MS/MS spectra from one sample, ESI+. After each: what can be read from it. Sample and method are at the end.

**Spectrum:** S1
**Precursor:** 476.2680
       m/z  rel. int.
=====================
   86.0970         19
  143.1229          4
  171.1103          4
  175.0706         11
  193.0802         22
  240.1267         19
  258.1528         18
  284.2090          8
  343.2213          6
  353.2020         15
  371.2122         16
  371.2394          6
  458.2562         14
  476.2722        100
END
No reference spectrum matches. Formula: undetermined. Fragments with one fitting formula: 86.0970 C5H12N+. Observed at 5.6 min.

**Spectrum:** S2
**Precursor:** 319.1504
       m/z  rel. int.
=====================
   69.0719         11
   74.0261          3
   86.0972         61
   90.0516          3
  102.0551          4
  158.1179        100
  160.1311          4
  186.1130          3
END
Ion formula probably C13H23N2O7+. Confidence 0.89. Observed at 5.6 min.
Peaks: 86.0972: C5H12N+; 158.1179: C8H16NO2+

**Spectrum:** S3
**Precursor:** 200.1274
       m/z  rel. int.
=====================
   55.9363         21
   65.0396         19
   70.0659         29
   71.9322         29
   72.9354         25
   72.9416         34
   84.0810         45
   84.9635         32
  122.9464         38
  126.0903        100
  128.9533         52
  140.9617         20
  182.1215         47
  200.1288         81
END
Composition C10H18NO3+; not identified further. Some main peaks are unassigned, so the spectrum may be mixed. Observed at 5.7 min.

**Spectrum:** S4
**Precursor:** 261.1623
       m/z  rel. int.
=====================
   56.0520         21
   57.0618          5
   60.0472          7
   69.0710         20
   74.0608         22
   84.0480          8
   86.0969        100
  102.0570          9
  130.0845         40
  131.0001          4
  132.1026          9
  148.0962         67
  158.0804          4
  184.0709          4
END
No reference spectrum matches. Formula: undetermined. Fragments with one fitting formula: 132.1026 C6H14NO2+, 86.0969 C5H12N+, 74.0608 C3H8NO+. Observed at 5.6 min.

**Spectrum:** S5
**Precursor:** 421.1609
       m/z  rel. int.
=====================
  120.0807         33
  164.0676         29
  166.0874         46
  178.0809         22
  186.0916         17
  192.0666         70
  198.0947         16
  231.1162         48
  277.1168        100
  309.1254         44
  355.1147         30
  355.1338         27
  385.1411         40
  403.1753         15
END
Ion formula probably C20H25N2O8+. Confidence 0.54. Observed at 5.6 min.
Peaks: 120.0807: C8H10N+; 166.0874: C9H12NO2+; 186.0916: C12H12NO+; 192.0666: C10H10NO3+; 231.1162: C18H15+; 309.1254: C18H17N2O3+; 355.1147: C15H19N2O8+ (loss of C5H6); 385.1411: C20H21N2O6+ (loss of 2 H2O)

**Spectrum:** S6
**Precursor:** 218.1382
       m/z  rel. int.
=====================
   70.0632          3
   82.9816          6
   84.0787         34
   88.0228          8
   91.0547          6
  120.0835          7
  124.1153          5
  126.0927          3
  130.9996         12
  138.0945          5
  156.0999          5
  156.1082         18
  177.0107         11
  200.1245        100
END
Ion formula probably C10H20NO4+. This spectrum alone may not be enough to confirm it. Observed at 5.9 min.

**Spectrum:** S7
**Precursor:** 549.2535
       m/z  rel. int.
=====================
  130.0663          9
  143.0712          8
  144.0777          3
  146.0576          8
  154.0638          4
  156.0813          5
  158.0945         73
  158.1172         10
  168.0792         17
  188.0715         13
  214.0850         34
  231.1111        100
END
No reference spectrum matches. Formula: undetermined. Fragments with one fitting formula: 156.0813 C11H10N+, 143.0712 C7H11O3+. Observed at 5.6 min.

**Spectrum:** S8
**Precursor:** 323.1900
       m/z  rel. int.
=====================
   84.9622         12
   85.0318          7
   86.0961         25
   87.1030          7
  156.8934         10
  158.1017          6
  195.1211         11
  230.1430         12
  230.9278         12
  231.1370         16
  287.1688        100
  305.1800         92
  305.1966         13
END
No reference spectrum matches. Formula: undetermined. Losses from the precursor: H2O to 305.1800, 2 H2O to 287.1688. Fragments with one fitting formula: 86.0961 C5H12N+. Observed at 5.6 min.

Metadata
Source given for the study: vinegar
Mass spectrometer: Agilent 5977B,  TripleTOF5600
Sample metadata: material: commercial vinegar
Title: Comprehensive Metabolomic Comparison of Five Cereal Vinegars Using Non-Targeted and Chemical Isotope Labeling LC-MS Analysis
